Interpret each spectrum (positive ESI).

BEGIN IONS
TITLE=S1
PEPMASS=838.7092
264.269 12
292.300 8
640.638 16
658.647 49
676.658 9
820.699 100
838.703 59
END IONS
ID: Precursor loses H2O to 820.699, C6H12O6 to 658.647. No formula scored well. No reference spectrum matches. Elutes at 8.4 min.

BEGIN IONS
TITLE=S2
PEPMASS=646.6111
262.252 21
264.267 17
403.287 4
628.597 100 C40H79NNaO2+ (H2O lost)
629.551 12
646.611 39 C40H81NNaO3+ (precursor)
END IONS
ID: Tentatively the lipid Cer 40:0;O2 (C40H81NO3, [M+Na]+). This ion alone may not settle the call. Estimated probability 0.64. Elutes at 8.2 min.

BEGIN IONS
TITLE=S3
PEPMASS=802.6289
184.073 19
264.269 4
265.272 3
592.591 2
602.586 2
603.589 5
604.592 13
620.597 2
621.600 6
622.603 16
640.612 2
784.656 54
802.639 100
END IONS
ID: Tentative composition C45H89NO8P+. A better scan would help confirm this. Elutes at 7.8 min.

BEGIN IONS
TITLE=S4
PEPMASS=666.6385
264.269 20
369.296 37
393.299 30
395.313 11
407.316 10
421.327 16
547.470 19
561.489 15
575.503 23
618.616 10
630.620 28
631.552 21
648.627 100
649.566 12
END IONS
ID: Likely formula C42H83NO4 ([M+H]+, ion C42H84NO4+). Elutes at 8.3 min.

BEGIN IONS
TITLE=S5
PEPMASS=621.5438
262.252 13
263.255 12
337.275 15 C21H37O3+
339.289 40 C21H39O3+
340.289 7
341.307 22
585.576 6
603.534 100 C39H71O4+ (H2O lost)
603.584 44
621.548 66 C39H73O5+ (precursor)
END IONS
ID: Tentative composition C39H73O5+. Elutes at 8.1 min.

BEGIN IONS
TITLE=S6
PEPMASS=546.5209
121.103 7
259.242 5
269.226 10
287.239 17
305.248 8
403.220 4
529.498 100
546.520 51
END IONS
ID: Candidate ion formulas, none certain: C36H68NO2+ 0.70. Under C36H68NO2+: assigned ions: 529.498 C36H65O2+, 305.248 C20H33O2+, 269.226 C20H29+, 259.242 C19H31+. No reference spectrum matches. Elutes at 9.3 min.

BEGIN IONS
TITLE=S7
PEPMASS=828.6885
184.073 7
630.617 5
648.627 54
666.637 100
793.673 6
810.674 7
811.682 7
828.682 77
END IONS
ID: Precursor loses C6H10O5 to 666.637, C6H12O6 to 648.627. No formula scored well. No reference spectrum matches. Elutes at 8.0 min.

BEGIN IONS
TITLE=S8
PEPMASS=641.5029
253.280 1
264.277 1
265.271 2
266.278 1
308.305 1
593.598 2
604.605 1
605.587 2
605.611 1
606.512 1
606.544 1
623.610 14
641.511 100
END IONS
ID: Likely inorganic or metal-containing ion. Estimated probability 0.65. Elutes at 7.8 min.

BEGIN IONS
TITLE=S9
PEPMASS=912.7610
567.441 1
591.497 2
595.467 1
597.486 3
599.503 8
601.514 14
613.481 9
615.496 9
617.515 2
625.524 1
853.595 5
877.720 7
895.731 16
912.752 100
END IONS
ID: No formula scored well. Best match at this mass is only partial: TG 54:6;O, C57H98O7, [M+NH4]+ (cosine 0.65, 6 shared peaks). Elutes at 9.4 min.

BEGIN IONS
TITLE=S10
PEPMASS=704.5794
59.064 1
184.073 2 C9H12O4+•
229.180 2 C13H25O3+
263.240 1
340.297 1
405.295 2
407.315 24 C25H43O4+
449.363 7 C28H49O4+
515.390 1
563.533 2
599.498 16
599.534 1
687.558 7 C43H75O6+ (NH3 lost)
704.578 100 C43H78NO6+ (precursor)
END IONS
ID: Likely formula C43H74O6 ([M+NH4]+, ion C43H78NO6+). Class: Glycerolipids. Estimated probability 0.91. Elutes at 8.2 min.

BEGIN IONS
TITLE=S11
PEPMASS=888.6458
59.063 2
184.073 8 C5H15NO4P+
689.656 1 C49H85O+ (C3H6NO7P lost)
703.653 2
705.576 12
801.618 1
811.679 3
812.682 7
829.575 17 C49H82O8P+ (C3H9N lost)
830.658 28
871.740 1
885.912 2
888.651 100 C52H91NO8P+ (precursor)
END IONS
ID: Tentatively the lipid PC 44:7 (C52H90NO8P, [M+H]+). Estimated probability 0.61. Elutes at 8.3 min.

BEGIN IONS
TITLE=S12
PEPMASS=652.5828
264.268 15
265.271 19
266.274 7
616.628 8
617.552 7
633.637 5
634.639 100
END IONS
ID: Tentative composition C40H78NO5+. A better scan would help confirm this. Much of the strong signal is not assigned to this ion. Elutes at 8.4 min.

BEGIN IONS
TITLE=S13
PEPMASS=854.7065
264.268 6 C18H34N+
644.632 5 C43H82NO2+
656.631 29 C44H82NO2+ (C6H14O7 lost)
674.643 37 C44H84NO3+ (C6H12O6 lost)
692.654 5 C44H86NO4+ (C6H10O5 lost)
836.695 100 C50H94NO8+ (H2O lost)
854.694 90
END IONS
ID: Tentatively the lipid HexCer 44:2;O3 (C50H95NO9, [M+H]+). Estimated probability 0.51. Elutes at 8.3 min.

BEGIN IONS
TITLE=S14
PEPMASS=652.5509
263.236 4 C18H31O+
353.268 4 C21H37O4+
355.283 32 C21H39O4+
379.284 36 C23H39O4+
381.300 13 C23H41O4+
407.313 18
547.468 22
575.500 24 C37H67O4+ (C2H7NO2 lost)
616.609 1
634.631 19
652.549 100 C39H74NO6+ (precursor)
END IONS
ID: Tentative composition C39H74NO6+. Elutes at 8.1 min.

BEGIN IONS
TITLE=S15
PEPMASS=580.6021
268.300 22 C18H38N+
286.313 3
301.140 3
302.145 2
312.322 8
562.594 25 C38H76NO+ (H2O lost)
580.600 100 C38H78NO2+ (precursor)
END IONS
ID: Tentative composition C38H78NO2+. A better scan would help confirm this. Estimated probability 0.71. Elutes at 8.5 min.
Chance of each structure for C38H77NO2 [M+H]+: N-(1-hydroxyoctadecan-2-yl)icosanamide, CCCCCCCCCCCCCCCCCCCC(=O)NC(CO)CCCCCCCCCCCCCCCC 0.18; N-[(2S,3R)-3-hydroxyoctadecan-2-yl]icosanamide, CCCCCCCCCCCCCCCCCCCC(=O)NC(C)C(O)CCCCCCCCCCCCCCC 0.05; none of these 0.77

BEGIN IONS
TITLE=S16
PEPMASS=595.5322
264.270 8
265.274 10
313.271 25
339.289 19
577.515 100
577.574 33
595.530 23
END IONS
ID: Tentative composition C37H71O5+. A better scan would help confirm this. Elutes at 8.0 min.

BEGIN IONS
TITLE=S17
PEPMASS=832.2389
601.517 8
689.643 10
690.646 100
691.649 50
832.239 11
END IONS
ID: Likely siloxane background ion. A better scan would help confirm this. Estimated probability 0.93. Elutes at 9.0 min.

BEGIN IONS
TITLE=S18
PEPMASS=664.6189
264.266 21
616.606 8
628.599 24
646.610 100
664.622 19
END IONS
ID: Precursor loses H2O to 646.610, 2 H2O to 628.599. Candidate ion formulas, none certain: C42H82NO4+ 0.83. The first would be C42H81NO4 as [M+H]+. Under C42H82NO4+: fragment formulas: 646.610 C42H80NO3+, 628.599 C42H78NO2+. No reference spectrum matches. Elutes at 7.8 min.

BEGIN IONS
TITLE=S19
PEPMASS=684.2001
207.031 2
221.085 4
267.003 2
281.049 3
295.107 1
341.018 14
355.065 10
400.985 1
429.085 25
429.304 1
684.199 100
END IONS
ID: Likely siloxane background ion. Estimated probability 0.95. Elutes at 8.1 min.

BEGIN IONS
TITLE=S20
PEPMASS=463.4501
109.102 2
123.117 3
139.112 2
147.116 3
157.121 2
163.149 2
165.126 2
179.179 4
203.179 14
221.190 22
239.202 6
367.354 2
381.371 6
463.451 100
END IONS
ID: Candidate ion formulas, none certain: C31H59O2+ 0.82. Under C31H59O2+: assigned ions: 381.371 C25H49O2+, 239.202 C15H27O2+, 221.190 C15H25O+, 203.179 C15H23+, 179.179 C13H23+, 163.149 C12H19+, 157.121 C9H17O2+, 147.116 C11H15+, 139.112 C9H15O+, 123.117 C9H15+, 109.102 C8H13+. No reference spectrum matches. Elutes at 8.7 min.

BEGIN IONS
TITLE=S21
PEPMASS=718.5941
184.072 2
261.221 2 C18H29O+
282.280 16 C18H36NO+
339.290 15 C21H39O3+
419.317 8 C26H43O4+
421.332 21 C26H45O4+
423.348 10 C26H47O4+
577.519 9 C37H69O4+ (C7H11NO2 lost)
599.502 24 C39H67O4+ (C5H13NO2 lost)
603.534 7 C39H71O4+ (C5H9NO2 lost)
683.564 1 C44H75O5+ (H2O + NH3 lost)
700.523 1
701.567 9
718.594 100 C44H80NO6+ (precursor)
END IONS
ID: Tentative composition C44H80NO6+. Estimated probability 0.84. Elutes at 8.5 min.

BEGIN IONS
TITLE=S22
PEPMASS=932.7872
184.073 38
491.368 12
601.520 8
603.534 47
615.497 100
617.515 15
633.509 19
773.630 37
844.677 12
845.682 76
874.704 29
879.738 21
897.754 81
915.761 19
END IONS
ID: Precursor loses NH3 to 915.761, H2O + NH3 to 897.754. No formula scored well. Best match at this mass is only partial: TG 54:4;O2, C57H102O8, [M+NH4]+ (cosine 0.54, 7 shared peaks). Elutes at 8.9 min.

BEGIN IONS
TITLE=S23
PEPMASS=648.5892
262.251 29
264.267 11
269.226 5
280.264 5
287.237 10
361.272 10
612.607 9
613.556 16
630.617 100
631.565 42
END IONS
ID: The ion is C41H78NO4+. Elutes at 8.6 min.

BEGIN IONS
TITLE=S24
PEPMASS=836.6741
491.410 24 C31H55O4+
537.450 26 C33H61O5+
549.487 44 C35H65O4+
563.467 82 C35H63O5+
565.480 28 C35H65O5+
576.506 26
577.516 70 C37H69O4+
591.498 26 C37H67O5+
603.537 24 C39H71O4+
604.541 67
605.540 100 C38H71NO4+•
777.595 17
819.664 13
819.709 20
END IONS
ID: Tentative composition C53H90NO6+. Class: Glycerolipids. Estimated probability 0.67. Elutes at 9.3 min.

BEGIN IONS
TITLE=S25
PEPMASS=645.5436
189.165 1
203.180 3 C15H23+
259.244 1
264.268 3
265.270 2
269.227 5 C20H29+
287.237 13 C20H31O+
341.304 25 C21H41O3+
361.274 4 C23H37O3+
627.533 7 C41H71O4+ (H2O lost)
627.627 2
645.543 100 C41H73O5+ (precursor)
END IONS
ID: Tentative composition C41H73O5+. Elutes at 8.1 min.

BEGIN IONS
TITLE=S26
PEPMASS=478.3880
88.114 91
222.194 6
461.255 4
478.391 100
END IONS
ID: Tentative composition C29H52NO4+. A better scan would help confirm this. Elutes at 8.8 min.

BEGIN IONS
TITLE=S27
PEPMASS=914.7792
597.485 7 C39H65O4+
599.500 21 C39H67O4+
601.518 9 C39H69O4+
879.744 100 C57H99O6+ (H2O + NH3 lost)
897.755 11 C57H101O7+ (NH3 lost)
914.777 67 C57H104NO7+ (precursor)
END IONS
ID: Tentative composition C57H104NO7+. Elutes at 9.0 min.

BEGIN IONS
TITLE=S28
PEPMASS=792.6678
184.074 2 C9H12O4+•
252.268 1 C17H34N+
262.252 2 C18H32N+
264.269 15 C18H34N+
282.279 1 C18H36NO+
600.604 1 C41H78NO+ (C7H12O6 lost)
612.606 12 C42H78NO+ (C6H12O6 lost)
614.621 3 C42H80NO+ (C6H10O6 lost)
630.615 6 C42H80NO2+ (C6H10O5 lost)
790.140 1
792.667 100 C48H90NO7+ (precursor)
END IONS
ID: Tentatively the lipid HexCer 42:2;O2 (C48H91NO8, [M+H-H2O]+). Estimated probability 0.60. Elutes at 8.0 min.

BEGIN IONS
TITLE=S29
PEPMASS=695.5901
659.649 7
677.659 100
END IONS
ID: Likely inorganic or metal-containing ion. Estimated probability 0.80. Elutes at 8.5 min.

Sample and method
Source: Mus musculus
Treatment: high-fat diet
Time: 24 weeks of age
Material: sciatic nerve
Strain: C57BL/6
Title: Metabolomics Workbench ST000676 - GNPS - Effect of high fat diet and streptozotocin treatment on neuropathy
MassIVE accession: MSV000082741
